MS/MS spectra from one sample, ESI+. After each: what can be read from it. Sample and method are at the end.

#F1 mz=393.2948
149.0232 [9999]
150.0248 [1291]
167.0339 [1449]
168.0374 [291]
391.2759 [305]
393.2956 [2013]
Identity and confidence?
Ion formula probably C22H42NaO4+. A better scan would help confirm this. Elutes at 694 s.

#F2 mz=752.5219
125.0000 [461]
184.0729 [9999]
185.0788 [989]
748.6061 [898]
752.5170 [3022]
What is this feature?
Likely formula C42H74NO8P ([M+H]+, ion C42H75NO8P+). Likely class: Glycerophospholipids. Confidence 0.87. Elutes at 696 s.

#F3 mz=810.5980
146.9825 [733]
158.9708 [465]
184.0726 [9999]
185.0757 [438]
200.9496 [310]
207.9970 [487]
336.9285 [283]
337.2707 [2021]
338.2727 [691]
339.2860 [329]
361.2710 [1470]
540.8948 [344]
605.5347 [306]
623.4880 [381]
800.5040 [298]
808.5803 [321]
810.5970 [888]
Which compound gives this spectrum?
Likely the lipid PC 38:4 (C46H84NO8P, [M+H]+). A better scan would help confirm this. Confidence 0.90. Elutes at 706 s.
Peak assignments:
- 810.5970 C46H85NO8P+ precursor
- 361.2710 C23H37O3+
- 337.2707 C21H37O3+

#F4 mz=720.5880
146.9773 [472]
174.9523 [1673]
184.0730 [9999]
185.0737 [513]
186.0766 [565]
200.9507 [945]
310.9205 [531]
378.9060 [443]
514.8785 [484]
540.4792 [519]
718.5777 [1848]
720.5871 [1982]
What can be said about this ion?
Likely the lipid PC O-32:0 (C40H82NO7P, [M+H]+). A better scan would help confirm this. Confidence 0.86. Elutes at 707 s.

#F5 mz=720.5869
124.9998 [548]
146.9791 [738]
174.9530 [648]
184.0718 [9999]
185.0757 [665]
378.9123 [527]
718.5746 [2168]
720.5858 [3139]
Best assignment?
Likely the lipid PC O-32:0 (C40H82NO7P, [M+H]+). Confidence 0.89. Elutes at 715 s.

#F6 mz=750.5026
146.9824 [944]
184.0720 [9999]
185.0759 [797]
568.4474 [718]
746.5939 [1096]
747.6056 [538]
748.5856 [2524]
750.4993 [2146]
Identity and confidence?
Ion formula probably C40H74NNaO8P+. Likely class: Glycerophospholipids. This ion alone may not settle the call. Confidence 0.85. Elutes at 715 s.

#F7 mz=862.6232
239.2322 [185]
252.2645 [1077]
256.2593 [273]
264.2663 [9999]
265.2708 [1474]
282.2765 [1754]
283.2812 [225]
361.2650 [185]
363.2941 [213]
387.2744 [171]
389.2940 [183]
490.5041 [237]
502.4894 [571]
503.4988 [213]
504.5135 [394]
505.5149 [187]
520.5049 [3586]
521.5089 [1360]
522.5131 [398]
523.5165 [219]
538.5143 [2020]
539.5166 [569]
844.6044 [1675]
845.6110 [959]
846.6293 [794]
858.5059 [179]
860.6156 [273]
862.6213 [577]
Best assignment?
Tentatively the lipid Hex2Cer 34:1;O2 (C46H87NO13, [M+H]+). A better scan would help confirm this. Confidence 0.58. Elutes at 717 s.
Peak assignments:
- 538.5143 C34H68NO3+
- 520.5049 C34H66NO2+
- 282.2765 C18H36NO+
- 264.2663 C18H34N+

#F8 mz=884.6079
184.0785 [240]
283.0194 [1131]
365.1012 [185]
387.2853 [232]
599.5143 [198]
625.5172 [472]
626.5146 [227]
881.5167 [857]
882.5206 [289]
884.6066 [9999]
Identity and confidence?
Ion formula C46H87NNaO13+; adduct and structure open. This ion alone may not settle the call. Elutes at 719 s.

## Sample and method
Source: Homo sapiens
Acquired on: maXis
Study design: Explanted lungs from three cystic fibrosis patients were sectioned and the tissue pieces extracted for untargeted LC-MS/MS metabolomics. The aim was to map the chemical environments, including drugs and microbial metabolites, within and between lungs.
Sample: material: lung tissue; extract: ethyl acetate:methanol:water 2:2:1; clinical group: cystic fibrosis
Dataset: Cystic Fibrosis Human lung tissue
